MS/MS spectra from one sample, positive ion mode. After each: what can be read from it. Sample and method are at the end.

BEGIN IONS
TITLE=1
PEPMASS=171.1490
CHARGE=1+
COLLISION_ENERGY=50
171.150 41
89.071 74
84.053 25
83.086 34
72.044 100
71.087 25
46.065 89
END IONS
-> Likely 3-Cyclohexyl-1,1-dimethylurea, CN(C)C(=O)NC1CCCCC1 (C9H18N2O, [M+H]+). Likely class: Organic carbonic acids and derivatives. Elutes at 10.7 min.
Fragment ions: 171.150: C9H19N2O+ (precursor); 89.071: C3H9N2O+ (C6H10 lost); 83.086: C6H11+ (C3H8N2O lost); 72.044: C3H6NO+ (C6H13N lost); 46.065: C2H8N+
Ranked candidates for C9H18N2O [M+H]+: 3-Cyclohexyl-1,1-dimethylurea, CN(C)C(=O)NC1CCCCC1 90%; none of these 10%

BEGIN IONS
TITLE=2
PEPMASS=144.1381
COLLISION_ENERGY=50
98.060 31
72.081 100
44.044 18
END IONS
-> Ion C8H18NO+, likely [M+H]+ of C8H17NO; structure open. The spectrum may be mixed. Elutes at 10.7 min.
Fragment ions: 72.081: C4H10N+ (C4H8O lost)

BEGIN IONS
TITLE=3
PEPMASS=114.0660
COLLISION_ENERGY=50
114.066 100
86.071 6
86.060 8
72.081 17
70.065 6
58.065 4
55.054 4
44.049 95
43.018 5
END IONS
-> Likely Creatinine, CN1CC(=O)NC1=N (C4H7N3O, [M+H]+). Likely class: Carboxylic acids and derivatives. Elutes at 10.7 min.
Fragment ions: 114.066: C4H8N3O+ (precursor); 86.071: C3H8N3+ (CO lost); 58.065: C3H8N+ (CN2O lost); 44.049: C2H6N+ (C2H2N2O lost); 43.018: C2H3O+ (C2H5N3 lost)
Ranked candidates for C4H7N3O [M+H]+: Creatinine, CN1CC(=O)NC1=N 87%; none of these 13%

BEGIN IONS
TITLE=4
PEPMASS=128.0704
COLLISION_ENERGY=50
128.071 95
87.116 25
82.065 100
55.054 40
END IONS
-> Ion C6H10NO2+, likely [M+H]+ of C6H9NO2; structure open. Elutes at 10.7 min.
Fragment ions: 128.071: C6H10NO2+ (precursor); 82.065: C5H8N+ (CH2O2 lost); 55.054: C4H7+ (C2H3NO2 lost)
Ranked candidates for C6H9NO2 [M+H]+: 4-Methylene-proline, C=C1CNC(C(=O)O)C1 23%; 2,3,4,5-tetrahydropyridine-2-carboxylic acid, O=C(O)C1CCCC=N1 10%; 4-methyl-2-pyrroline-5-carboxylic acid, CC1C=CNC1C(=O)O 3%; none of these 64%

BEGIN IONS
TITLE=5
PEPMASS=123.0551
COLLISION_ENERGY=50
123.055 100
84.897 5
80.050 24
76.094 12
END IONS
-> Ion C6H7N2O+, likely [M+H]+ of C6H6N2O; structure open. Elutes at 10.7 min.
Fragment ions: 123.055: C6H7N2O+ (precursor); 80.050: C5H6N+ (HNCO lost)
Ranked candidates for C6H6N2O [M+H]+: Nicotinamide, NC(=O)c1cccnc1 43%; Isonicotinamide, NC(=O)c1ccncc1 9%; 4H-pyrrolo[1,2-e][1,2,5]oxadiazine, C1=NOc2cccn2C1 8%; none of these 40%

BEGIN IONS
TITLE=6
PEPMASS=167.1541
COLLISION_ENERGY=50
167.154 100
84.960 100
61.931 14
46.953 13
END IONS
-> Best ion formula, uncertain: C10H19N2+. Much of the strong signal is not assigned to this ion. The spectrum may be mixed. Elutes at 10.8 min.

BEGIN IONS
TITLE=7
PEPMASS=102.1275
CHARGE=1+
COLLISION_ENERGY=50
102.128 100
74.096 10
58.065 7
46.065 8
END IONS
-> Likely Triethylamine, CCN(CC)CC (C6H15N, [M+H]+). Likely class: Organonitrogen compounds. Elutes at 10.7 min.
Fragment ions: 102.128: C6H16N+ (precursor); 74.096: C4H12N+ (C2H4 lost); 58.065: C3H8N+ (C3H8 lost); 46.065: C2H8N+ (C4H8 lost)
Ranked candidates for C6H15N [M+H]+: Triethylamine, CCN(CC)CC 71%; none of these 29%

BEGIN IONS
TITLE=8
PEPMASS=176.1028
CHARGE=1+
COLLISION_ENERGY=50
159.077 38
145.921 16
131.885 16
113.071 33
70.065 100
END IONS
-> Ion C6H14N3O3+, likely [M+H]+ of C6H13N3O3; structure open. Elutes at 10.7 min.
Fragment ions: 159.077: C6H11N2O3+ (NH3 lost); 113.071: C5H9N2O+ (CH5NO2 lost); 70.065: C4H8N+
Ranked candidates for C6H13N3O3 [M+H]+: Citrulline, NC(=O)NCCCC(N)C(=O)O 43%; none of these 57%

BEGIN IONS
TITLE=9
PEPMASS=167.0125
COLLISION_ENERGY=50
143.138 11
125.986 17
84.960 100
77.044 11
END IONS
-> Likely inorganic or metal-containing ion. Elutes at 10.7 min.

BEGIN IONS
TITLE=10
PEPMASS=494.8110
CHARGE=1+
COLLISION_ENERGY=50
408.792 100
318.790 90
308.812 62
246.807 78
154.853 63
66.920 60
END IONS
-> Likely inorganic or metal-containing ion. Elutes at 10.7 min.

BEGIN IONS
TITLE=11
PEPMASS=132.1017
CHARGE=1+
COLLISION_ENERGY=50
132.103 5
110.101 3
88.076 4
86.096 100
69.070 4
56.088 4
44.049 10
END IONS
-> [M+H]+ of C6H13NO2; probably Leucine, CC(C)CC(N)C(=O)O or a near isomer. Likely class: Carboxylic acids and derivatives. Elutes at 10.7 min.
Fragment ions: 132.103: C6H14NO2+ (precursor); 88.076: C4H10NO+ (C2H4O lost); 86.096: C5H12N+ (CH2O2 lost); 44.049: C2H6N+ (C4H8O2 lost)
Ranked candidates for C6H13NO2 [M+H]+: Leucine, CC(C)CC(N)C(=O)O 81%; none of these 19%

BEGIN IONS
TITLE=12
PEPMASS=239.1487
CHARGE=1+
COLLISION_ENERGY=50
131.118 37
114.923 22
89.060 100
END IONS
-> Tentatively pentaethylene glycol, OCCOCCOCCOCCOCCO (C10H22O6, [M+H]+). Elutes at 10.7 min.
Fragment ions: 89.060: C4H9O2+
Ranked candidates for C10H22O6 [M+H]+: pentaethylene glycol, OCCOCCOCCOCCOCCO 52%; none of these 48%

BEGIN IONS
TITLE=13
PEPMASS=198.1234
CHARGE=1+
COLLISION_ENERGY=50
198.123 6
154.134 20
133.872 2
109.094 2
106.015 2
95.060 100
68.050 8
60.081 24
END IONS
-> Likely Hercynine, C[N+](C)(C)C(Cc1cnc[nH]1)C(=O)[O-] (C9H15N3O2, [M+H]+). Likely class: Carboxylic acids and derivatives. Elutes at 10.7 min.
Fragment ions: 198.123: C9H16N3O2+ (precursor); 154.134: C8H16N3+ (CO2 lost); 95.060: C5H7N2+; 68.050: C4H6N+; 60.081: C3H10N+ protonated trimethylamine
Ranked candidates for C9H15N3O2 [M+H]+: Hercynine, C[N+](C)(C)C(Cc1cnc[nH]1)C(=O)[O-] 71%; none of these 29%

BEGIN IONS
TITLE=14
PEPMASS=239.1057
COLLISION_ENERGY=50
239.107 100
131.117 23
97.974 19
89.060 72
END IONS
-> Best ion formula, uncertain: C8H19N2O4S+. The spectrum may be mixed. Elutes at 10.7 min.
Fragment ions: 239.107: C8H19N2O4S+ (precursor); 131.117: C6H15N2O+; 89.060: C4H9O2+
Ranked candidates for C8H18N2O4S [M+H]+: 4-(2-Hydroxyethyl)-1-piperazineethanesulfonic acid, O=S(=O)(O)CCN1CCN(CCO)CC1 34%; none of these 66%

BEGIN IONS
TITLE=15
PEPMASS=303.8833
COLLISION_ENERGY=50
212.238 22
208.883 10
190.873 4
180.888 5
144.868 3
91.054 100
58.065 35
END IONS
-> Fragments with one fitting formula: 91.054 C7H7+, 58.065 C3H8N+. Often a marker: 91.054 (benzyl or tropylium); isomers are possible. The spectrum may be mixed. Elutes at 10.7 min.

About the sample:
Sample origin: Homo sapiens (uninfected)
MS platform: Thermo Orbitrap Exploris 240
Dose: 41 µM
Material: red blood cells
Health: uninfected
Time: 8 h
This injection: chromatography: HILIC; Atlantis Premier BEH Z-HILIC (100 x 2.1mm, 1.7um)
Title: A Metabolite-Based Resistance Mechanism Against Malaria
